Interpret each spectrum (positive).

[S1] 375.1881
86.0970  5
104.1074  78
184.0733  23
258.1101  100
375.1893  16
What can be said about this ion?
Low-mass fragments fit 104.1074 C5H14NO+, 86.0970 C5H12N+. Possible markers: 104.1074 (choline). Eluted at 75 s.

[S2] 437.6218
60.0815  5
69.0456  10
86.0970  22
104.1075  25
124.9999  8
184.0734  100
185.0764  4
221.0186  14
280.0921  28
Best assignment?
Low-mass fragments fit 104.1075 C5H14NO+, 86.0970 C5H12N+, 69.0456 C3H5N2+. Possible markers: 104.1075 (choline). Eluted at 69 s.

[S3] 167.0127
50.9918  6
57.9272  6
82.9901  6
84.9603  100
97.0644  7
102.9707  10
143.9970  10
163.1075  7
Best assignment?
Likely inorganic or metal-containing ion. Eluted at 57 s.

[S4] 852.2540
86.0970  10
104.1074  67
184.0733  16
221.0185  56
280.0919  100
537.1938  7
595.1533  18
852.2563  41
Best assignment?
Low-mass fragments fit 104.1074 C5H14NO+, 86.0970 C5H12N+. Possible markers: 104.1074 (choline). Eluted at 76 s.

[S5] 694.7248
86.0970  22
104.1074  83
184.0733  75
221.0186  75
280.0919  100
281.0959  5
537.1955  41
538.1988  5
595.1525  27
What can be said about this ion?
Low-mass fragments fit 104.1074 C5H14NO+, 86.0970 C5H12N+. Possible markers: 104.1074 (choline). Eluted at 72 s.

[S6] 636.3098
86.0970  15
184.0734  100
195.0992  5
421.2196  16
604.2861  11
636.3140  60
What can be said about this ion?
Precursor loses CH4O to 604.2861. Low-mass fragments fit 86.0970 C5H12N+. Eluted at 67 s.

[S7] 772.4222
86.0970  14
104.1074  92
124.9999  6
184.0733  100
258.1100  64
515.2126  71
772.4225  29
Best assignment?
Low-mass fragments fit 104.1074 C5H14NO+, 86.0970 C5H12N+. Possible markers: 104.1074 (choline). Eluted at 70 s.

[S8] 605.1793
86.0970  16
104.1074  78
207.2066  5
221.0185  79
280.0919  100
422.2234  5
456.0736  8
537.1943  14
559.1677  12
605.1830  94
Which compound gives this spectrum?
Low-mass fragments fit 104.1074 C5H14NO+, 86.0970 C5H12N+. Possible markers: 104.1074 (choline). Eluted at 67 s.

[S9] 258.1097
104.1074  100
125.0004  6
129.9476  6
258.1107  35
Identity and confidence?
Tentative composition C8H21NO6P+. Eluted at 48 s.
Peaks:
- 104.1074: C5H14NO+ loss of C3H7O5P
- 258.1107: C8H21NO6P+ (precursor)

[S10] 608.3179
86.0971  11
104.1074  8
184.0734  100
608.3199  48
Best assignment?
Low-mass fragments fit 104.1074 C5H14NO+, 86.0971 C5H12N+. Tentative formulas, best first: C33H47NNaO8+ (95% of fragment height). Eluted at 69 s.

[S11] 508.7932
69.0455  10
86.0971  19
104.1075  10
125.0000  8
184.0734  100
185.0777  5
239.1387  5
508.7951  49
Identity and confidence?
Low-mass fragments fit 104.1075 C5H14NO+, 86.0971 C5H12N+, 69.0455 C3H5N2+. Eluted at 72 s.

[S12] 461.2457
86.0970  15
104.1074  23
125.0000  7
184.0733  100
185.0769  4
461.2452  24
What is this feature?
Low-mass fragments fit 104.1074 C5H14NO+, 86.0970 C5H12N+. Possible markers: 104.1074 (choline). Eluted at 75 s.

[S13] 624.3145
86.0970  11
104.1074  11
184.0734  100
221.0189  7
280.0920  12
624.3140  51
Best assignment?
Tentative composition C28H51NO12P+. Eluted at 69 s.
Peaks:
- 86.0970: C5H12N+
- 104.1074: C5H14NO+
- 624.3140: C28H51NO12P+ (precursor)

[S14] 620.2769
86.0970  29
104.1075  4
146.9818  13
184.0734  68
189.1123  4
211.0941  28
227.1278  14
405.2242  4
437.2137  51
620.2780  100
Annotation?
Low-mass fragments fit 104.1075 C5H14NO+, 86.0970 C5H12N+. Eluted at 67 s.

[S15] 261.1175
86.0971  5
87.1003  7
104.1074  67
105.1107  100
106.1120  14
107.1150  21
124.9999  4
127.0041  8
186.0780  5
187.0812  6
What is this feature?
Not annotated. Eluted at 71 s.

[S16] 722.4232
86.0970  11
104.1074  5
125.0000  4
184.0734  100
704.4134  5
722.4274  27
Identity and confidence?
Low-mass fragments fit 104.1074 C5H14NO+, 86.0970 C5H12N+. Eluted at 71 s.

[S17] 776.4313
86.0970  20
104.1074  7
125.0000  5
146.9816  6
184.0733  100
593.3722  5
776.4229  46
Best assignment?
Low-mass fragments fit 104.1074 C5H14NO+, 86.0970 C5H12N+. Eluted at 72 s.

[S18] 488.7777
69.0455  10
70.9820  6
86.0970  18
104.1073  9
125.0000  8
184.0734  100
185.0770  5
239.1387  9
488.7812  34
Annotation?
Low-mass fragments fit 104.1073 C5H14NO+, 86.0970 C5H12N+, 69.0455 C3H5N2+. Eluted at 69 s.

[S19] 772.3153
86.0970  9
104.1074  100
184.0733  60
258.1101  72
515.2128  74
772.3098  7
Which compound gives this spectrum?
Low-mass fragments fit 104.1074 C5H14NO+, 86.0970 C5H12N+. Possible markers: 104.1074 (choline). Eluted at 73 s.

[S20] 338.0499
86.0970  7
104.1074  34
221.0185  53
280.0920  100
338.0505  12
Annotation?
Low-mass fragments fit 104.1074 C5H14NO+, 86.0970 C5H12N+. Possible markers: 104.1074 (choline). Eluted at 69 s.

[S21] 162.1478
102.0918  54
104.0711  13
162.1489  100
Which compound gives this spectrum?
C8H20NO2+; most likely C8H19NO2 as [M+H]+. No structure assigned. Eluted at 68 s.
Peaks:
- 102.0918: C5H12NO+ loss of C3H8O
- 104.0711: C4H10NO2+ loss of C4H10
- 162.1489: C8H20NO2+ (precursor)

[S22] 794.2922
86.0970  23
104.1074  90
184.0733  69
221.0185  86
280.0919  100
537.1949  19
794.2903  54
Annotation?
Low-mass fragments fit 104.1074 C5H14NO+, 86.0970 C5H12N+. Possible markers: 104.1074 (choline). Eluted at 67 s.

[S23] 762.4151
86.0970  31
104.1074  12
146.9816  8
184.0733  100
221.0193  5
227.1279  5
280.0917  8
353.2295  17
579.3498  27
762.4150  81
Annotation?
Low-mass fragments fit 104.1074 C5H14NO+, 86.0970 C5H12N+. Eluted at 72 s.

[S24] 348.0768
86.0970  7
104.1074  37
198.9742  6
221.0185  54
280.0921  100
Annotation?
Low-mass fragments fit 104.1074 C5H14NO+, 86.0970 C5H12N+. Possible markers: 104.1074 (choline). Eluted at 67 s.

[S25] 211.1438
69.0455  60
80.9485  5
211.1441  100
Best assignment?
Likely 8-imidazol-1-yloctanoic acid, O=C(O)CCCCCCCn1ccnc1 (C11H18N2O2, [M+H]+). Eluted at 72 s.
Structure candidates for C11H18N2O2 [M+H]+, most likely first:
- 8-imidazol-1-yloctanoic acid, O=C(O)CCCCCCCn1ccnc1, p=0.76
- not listed, p=0.24
Peaks:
- 69.0455: C3H5N2+ loss of C8H14O2
- 211.1441: C11H19N2O2+ (precursor)

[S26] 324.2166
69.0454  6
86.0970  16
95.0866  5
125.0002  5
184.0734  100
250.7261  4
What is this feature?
Tentative formulas, best first: C18H30NO4+ (57% of fragment height). If right, neutral C18H29NO4, [M+H]+. Under C18H30NO4+: peaks explained: 95.0866 C7H11+, 86.0970 C5H12N+. Eluted at 65 s.

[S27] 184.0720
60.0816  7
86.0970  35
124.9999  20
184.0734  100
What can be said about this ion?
Low-mass fragments fit 86.0970 C5H12N+, 60.0816 C3H10N+. Eluted at 66 s.

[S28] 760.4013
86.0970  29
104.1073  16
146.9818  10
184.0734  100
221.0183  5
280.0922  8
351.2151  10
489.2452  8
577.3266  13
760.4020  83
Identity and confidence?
Low-mass fragments fit 104.1073 C5H14NO+, 86.0970 C5H12N+. Possible markers: 104.1073 (choline). Eluted at 74 s.

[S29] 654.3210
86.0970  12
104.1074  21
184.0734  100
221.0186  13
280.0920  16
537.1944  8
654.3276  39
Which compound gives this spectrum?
Low-mass fragments fit 104.1074 C5H14NO+, 86.0970 C5H12N+. Possible markers: 104.1074 (choline). Eluted at 68 s.

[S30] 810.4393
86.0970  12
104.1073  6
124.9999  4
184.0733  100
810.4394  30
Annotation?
Low-mass fragments fit 104.1073 C5H14NO+, 86.0970 C5H12N+. Eluted at 69 s.

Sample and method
Mass spectrometer: Q Exactive
Preparation in this study: Mouse whole brain chloroform lipid extract diluted 3x; reverse phase LC, Q Exactive, positive electrospray, MS/MS with inclusion list at several collision energies.
Material: lipid standard mix
Method: reverse phase LC, Q Exactive, positive mode
Run type: standard
Data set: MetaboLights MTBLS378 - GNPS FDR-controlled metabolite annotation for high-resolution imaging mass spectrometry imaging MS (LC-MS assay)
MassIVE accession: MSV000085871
